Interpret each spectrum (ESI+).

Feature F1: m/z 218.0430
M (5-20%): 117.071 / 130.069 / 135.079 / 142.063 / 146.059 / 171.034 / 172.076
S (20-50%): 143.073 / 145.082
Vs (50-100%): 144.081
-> Ion formula C9H9NNaO4+; adduct and structure open. This ion alone may not settle the call. Much of the strong signal is not assigned to this ion. Retention 2.1 min.

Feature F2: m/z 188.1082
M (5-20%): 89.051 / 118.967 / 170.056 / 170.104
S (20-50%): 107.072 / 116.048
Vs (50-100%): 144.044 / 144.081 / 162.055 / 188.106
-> Best ion formula, uncertain: C12H14NO+. This scan alone may not settle the call. Much of the strong signal is not assigned to this ion. Retention 1.7 min.

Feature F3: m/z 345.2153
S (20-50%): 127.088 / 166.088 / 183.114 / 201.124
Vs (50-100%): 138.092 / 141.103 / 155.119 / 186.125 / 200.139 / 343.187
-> No confident match or formula. Retention 2.5 min.

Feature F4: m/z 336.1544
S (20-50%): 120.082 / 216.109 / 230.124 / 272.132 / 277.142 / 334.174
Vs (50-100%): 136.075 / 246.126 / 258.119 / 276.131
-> Losses from the precursor: C2H4O2 to 276.131. Retention 1.6 min.

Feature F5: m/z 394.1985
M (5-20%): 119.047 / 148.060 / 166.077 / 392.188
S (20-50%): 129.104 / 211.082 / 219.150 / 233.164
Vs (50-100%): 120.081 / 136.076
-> Small ions: 129.104 C6H13N2O+. Candidate ion formulas, none certain: C16H32N3O6S+ 0.32. Retention 1.7 min.

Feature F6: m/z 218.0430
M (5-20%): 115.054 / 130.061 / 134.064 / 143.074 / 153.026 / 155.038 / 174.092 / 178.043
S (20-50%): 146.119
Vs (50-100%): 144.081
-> Ion formula C9H9NNaO4+; adduct and structure open. This ion alone may not settle the call. Much of the strong signal is not assigned to this ion. Retention 2.1 min.

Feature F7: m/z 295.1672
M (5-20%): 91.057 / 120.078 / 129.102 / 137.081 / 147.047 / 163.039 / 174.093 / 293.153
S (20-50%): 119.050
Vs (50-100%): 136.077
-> Tentatively H-Tyr-Leu-OH, CC(C)CC(NC(=O)C(N)Cc1ccc(O)cc1)C(=O)O or a related isomer (C15H22N2O4, [M+H]+). Likely class: Carboxylic acids and derivatives. Retention 2.3 min.
Assigned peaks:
- 119.050 C8H7O+
- 129.102 C6H13N2O+
- 136.077 C8H10NO+
- 163.039 C9H7O3+
- 174.093 C11H12NO+

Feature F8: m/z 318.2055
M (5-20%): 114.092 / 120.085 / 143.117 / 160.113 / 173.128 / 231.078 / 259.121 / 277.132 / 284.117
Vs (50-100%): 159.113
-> Best ion formula, uncertain: C19H28NO3+. Much of the strong signal is not assigned to this ion. Retention 2.4 min.

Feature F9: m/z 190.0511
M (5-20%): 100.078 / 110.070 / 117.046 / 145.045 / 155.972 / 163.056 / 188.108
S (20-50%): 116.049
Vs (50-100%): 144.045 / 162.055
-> Ion C10H8NO3+, likely [M+H]+ of C10H7NO3; structure open. This scan alone may not settle the call. Retention 1.8 min.
Assigned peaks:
- 116.049 C8H6N+
- 144.045 C9H6NO+
- 162.055 C9H8NO2+

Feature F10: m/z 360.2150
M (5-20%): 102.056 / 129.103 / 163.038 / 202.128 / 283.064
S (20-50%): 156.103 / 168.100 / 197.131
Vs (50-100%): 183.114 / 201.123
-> Small ions: 102.056 C4H8NO2+. Retention 2.5 min.

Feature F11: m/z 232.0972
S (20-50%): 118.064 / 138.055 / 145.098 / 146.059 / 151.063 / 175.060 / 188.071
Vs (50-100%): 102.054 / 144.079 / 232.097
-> Best ion formula, uncertain: C13H14NO3+. Retention 1.6 min.
Assigned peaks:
- 102.054 C4H8NO2+
- 118.064 C8H8N+
- 138.055 C7H8NO2+
- 146.059 C9H8NO+
- 188.071 C11H10NO2+
- 232.097 precursor

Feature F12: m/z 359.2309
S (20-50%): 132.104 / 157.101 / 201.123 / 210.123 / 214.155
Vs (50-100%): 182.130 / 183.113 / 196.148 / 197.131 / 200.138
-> Candidate ion formulas, none certain: C21H31N2O3+ 0.11. Retention 2.3 min.

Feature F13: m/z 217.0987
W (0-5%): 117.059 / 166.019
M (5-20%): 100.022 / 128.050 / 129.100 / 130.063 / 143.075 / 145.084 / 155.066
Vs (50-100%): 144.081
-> Ion C12H13N2O2+, likely [M+H]+ of C12H12N2O2; structure open. Retention 1.9 min.
Assigned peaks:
- 128.050 C9H6N+
- 144.081 C10H10N+

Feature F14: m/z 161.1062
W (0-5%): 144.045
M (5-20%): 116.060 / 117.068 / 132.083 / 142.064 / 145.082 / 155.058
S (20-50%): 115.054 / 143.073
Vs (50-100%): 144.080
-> Likely Tryptamine, NCCc1c[nH]c2ccccc12 (C10H12N2, [M+H]+). Likely class: Indoles and derivatives. This scan alone may not settle the call. Retention 1.4 min.
Assigned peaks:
- 115.054 C9H7+
- 117.068 C9H9+
- 144.080 C10H10N+
Possible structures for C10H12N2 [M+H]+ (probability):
- Tryptamine, NCCc1c[nH]c2ccccc12: 0.77
- other: 0.23

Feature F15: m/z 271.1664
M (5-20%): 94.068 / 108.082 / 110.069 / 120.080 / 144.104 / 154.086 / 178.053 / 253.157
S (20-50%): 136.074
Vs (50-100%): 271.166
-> Losses from the precursor: H2O to 253.157. Small ions: 144.104 C7H14NO2+, 108.082 C7H10N+. Candidate ion formulas, none certain: C13H23N2O4+ 0.26. Retention 2.2 min.

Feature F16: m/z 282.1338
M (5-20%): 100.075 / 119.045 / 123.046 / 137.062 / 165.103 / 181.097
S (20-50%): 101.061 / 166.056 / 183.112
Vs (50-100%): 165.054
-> Ion C14H20NO5+, likely [M+H]+ of C14H19NO5; structure open. Retention 1.3 min.
Assigned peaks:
- 100.075 C5H10NO+
- 101.061 C5H9O2+
- 123.046 C7H7O2+
- 137.062 C8H9O2+
- 165.054 C9H9O3+

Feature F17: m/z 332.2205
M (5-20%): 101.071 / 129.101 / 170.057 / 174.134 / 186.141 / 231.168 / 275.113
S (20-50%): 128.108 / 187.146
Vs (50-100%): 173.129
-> Ion C15H30N3O5+, likely [M+H]+ of C15H29N3O5; structure open. This scan alone may not settle the call. Retention 2.4 min.
Assigned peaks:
- 101.071 C4H9N2O+
- 128.108 C7H14NO+
- 129.101 C6H13N2O+
- 170.057 C6H8N3O3+
- 173.129 C8H17N2O2+
- 187.146 C9H19N2O2+
- 231.168 C11H23N2O3+

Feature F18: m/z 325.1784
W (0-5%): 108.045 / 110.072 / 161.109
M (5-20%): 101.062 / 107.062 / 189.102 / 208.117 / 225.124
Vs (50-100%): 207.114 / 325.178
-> Best ion formula, uncertain: C16H25N2O5+. This scan alone may not settle the call. Retention 2.5 min.
Assigned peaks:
- 101.062 C5H9O2+
- 107.062 C6H7N2+
- 189.102 C11H13N2O+
- 207.114 C11H15N2O2+
- 225.124 C11H17N2O3+
- 325.178 precursor

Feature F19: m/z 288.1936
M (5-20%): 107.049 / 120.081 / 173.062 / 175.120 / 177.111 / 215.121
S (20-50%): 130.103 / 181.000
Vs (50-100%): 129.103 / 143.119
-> Best ion formula, uncertain: C13H26N3O4+. This scan alone may not settle the call. Retention 2.5 min.
Assigned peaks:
- 107.049 C7H7O+
- 120.081 C8H10N+
- 129.103 C6H13N2O+
- 143.119 C7H15N2O+

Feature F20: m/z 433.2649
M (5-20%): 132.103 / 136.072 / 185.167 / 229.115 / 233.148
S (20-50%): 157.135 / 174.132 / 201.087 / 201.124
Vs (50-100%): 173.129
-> Ion C19H37N4O7+, likely [M+H]+ of C19H36N4O7; structure open. This scan alone may not settle the call. Retention 1.6 min.
Assigned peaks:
- 132.103 C6H14NO2+
- 136.072 C3H10N3O3+
- 157.135 C8H17N2O+
- 173.129 C8H17N2O2+
- 185.167 C10H21N2O+
- 201.087 C8H13N2O4+
- 201.124 C9H17N2O3+
- 229.115 C5H17N4O6+
- 233.148 C10H21N2O4+

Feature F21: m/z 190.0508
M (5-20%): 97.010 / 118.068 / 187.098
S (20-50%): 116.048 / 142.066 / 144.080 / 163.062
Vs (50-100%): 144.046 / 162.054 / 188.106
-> Ion C10H8NO3+, likely [M+H]+ of C10H7NO3; structure open. Retention 1.6 min.

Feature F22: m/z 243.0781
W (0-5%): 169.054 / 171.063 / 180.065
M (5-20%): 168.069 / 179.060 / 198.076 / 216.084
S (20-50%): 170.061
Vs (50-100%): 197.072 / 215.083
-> Reads as calcium adduct ion (CaC10H16N2ONa+). Retention 2.6 min.

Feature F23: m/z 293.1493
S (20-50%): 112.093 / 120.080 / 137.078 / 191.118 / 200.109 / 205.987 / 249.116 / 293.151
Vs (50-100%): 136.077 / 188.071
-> Candidate ion formulas, none certain: C15H21N2O4+ 0.30. Retention 1.8 min.

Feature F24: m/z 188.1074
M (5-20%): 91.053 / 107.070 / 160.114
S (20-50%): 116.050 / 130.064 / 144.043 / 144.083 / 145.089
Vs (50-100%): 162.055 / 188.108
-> Best ion formula, uncertain: C12H14NO+. Retention 1.7 min.

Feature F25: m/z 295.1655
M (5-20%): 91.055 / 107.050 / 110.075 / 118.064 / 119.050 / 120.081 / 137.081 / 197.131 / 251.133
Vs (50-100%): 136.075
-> Ion C15H23N2O4+, likely [M+H]+ of C15H22N2O4; structure open. Likely class: Carboxylic acids and derivatives. Retention 1.6 min.
Assigned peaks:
- 91.055 C7H7+
- 107.050 C7H7O+
- 118.064 C8H8N+
- 119.050 C8H7O+
- 120.081 C8H10N+
- 136.075 C8H10NO+
- 197.131 C10H17N2O2+
Possible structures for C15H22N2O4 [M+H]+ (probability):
- H-Leu-Tyr-OH, CC(C)CC(N)C(=O)NC(Cc1ccc(O)cc1)C(=O)O: 0.07
- H-Tyr-Leu-OH, CC(C)CC(NC(=O)C(N)Cc1ccc(O)cc1)C(=O)O: 0.07
- H-Tyr-Ile-OH, CCC(C)C(NC(=O)C(N)Cc1ccc(O)cc1)C(=O)O: 0.07
- other: 0.79

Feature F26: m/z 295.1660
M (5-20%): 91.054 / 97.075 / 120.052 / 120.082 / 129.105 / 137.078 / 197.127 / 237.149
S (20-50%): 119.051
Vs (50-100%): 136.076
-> Likely H-Tyr-Leu-OH, CC(C)CC(NC(=O)C(N)Cc1ccc(O)cc1)C(=O)O or a close isomer (C15H22N2O4, [M+H]+). Retention 1.7 min.
Assigned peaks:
- 91.054 C7H7+
- 97.075 C5H9N2+
- 119.051 C8H7O+
- 120.082 C8H10N+
- 136.076 C8H10NO+
- 197.127 C10H17N2O2+
- 237.149 C14H21O3+
Possible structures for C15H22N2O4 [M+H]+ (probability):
- H-Tyr-Leu-OH, CC(C)CC(NC(=O)C(N)Cc1ccc(O)cc1)C(=O)O: 0.06
- H-Tyr-Ile-OH, CCC(C)C(NC(=O)C(N)Cc1ccc(O)cc1)C(=O)O: 0.06
- CCCCC(NC(=O)C(N)Cc1ccc(O)cc1)C(=O)O: 0.03
- other: 0.85

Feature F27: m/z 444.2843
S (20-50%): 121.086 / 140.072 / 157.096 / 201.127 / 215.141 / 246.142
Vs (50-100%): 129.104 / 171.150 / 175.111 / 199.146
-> Small ions: 129.104 C6H13N2O+. Retention 2.6 min.

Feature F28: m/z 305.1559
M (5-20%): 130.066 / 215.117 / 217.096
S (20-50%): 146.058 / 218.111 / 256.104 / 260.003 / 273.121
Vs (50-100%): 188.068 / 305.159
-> Unassigned. Retention 2.1 min.

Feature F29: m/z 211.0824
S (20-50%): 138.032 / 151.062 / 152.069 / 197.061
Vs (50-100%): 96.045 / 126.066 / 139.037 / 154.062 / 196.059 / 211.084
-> [M+H]+ of C8H10N4O3; best candidate, uncertain: 1,3,7-trimethyluric acid, Cn1c(=O)c2c(nc(O)n2C)n(C)c1=O. Retention 1.5 min.
Assigned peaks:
- 96.045 C5H6NO+
- 126.066 C5H8N3O+
- 151.062 C6H7N4O+
- 154.062 C6H8N3O2+
- 211.084 precursor
Possible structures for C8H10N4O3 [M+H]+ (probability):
- 1,3,7-trimethyluric acid, Cn1c(=O)c2c(nc(O)n2C)n(C)c1=O: 0.56
- 1,7,9-trimethyl-3H-purine-2,6,8-trione, Cn1c(=O)[nH]c2c(c1=O)n(C)c(=O)n2C: 0.13
- 1,3,9-trimethyluric acid, Cn1c(=O)c2[nH]c(=O)n(C)c2n(C)c1=O: 0.12
- other: 0.19

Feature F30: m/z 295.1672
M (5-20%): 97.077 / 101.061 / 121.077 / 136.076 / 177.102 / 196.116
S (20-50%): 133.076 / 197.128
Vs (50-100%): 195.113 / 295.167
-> Best ion formula, uncertain: C15H23N2O4+. Retention 2.5 min.
Assigned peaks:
- 97.077 C5H9N2+
- 101.061 C5H9O2+
- 121.077 C7H9N2+
- 133.076 C8H9N2+
- 136.076 C8H10NO+
- 177.102 C10H13N2O+
- 195.113 C10H15N2O2+
- 197.128 C10H17N2O2+
- 295.167 precursor

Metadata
Organism or sample type: Homo sapiens
Mass spectrometer: maXis
Study design: MS/MS data were collected from human stool samples in a time course study.
Material: stool
Method: maXis instrument, MS/MS
Dataset: Human Stool Study from Human Stool
Keywords: Human, Time Course, Stool
